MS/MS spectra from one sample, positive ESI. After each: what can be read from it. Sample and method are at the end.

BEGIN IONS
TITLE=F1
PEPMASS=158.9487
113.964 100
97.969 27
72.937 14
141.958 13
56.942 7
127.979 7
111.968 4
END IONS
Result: Likely inorganic or metal-containing ion. (p = 0.80). Elutes at 26 s.

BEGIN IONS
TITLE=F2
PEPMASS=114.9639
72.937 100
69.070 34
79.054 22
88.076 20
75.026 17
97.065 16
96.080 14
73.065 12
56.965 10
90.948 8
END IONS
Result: Likely inorganic or metal-containing ion. This scan alone may not settle the call. (p = 0.78). Elutes at 27 s.

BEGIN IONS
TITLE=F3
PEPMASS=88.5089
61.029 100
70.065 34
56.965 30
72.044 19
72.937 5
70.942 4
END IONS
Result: No annotation. Elutes at 26 s.

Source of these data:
The study covers: Aspergillaceae sp., Meruliaceae sp.
MS platform: Q Exactive Plus
Preparation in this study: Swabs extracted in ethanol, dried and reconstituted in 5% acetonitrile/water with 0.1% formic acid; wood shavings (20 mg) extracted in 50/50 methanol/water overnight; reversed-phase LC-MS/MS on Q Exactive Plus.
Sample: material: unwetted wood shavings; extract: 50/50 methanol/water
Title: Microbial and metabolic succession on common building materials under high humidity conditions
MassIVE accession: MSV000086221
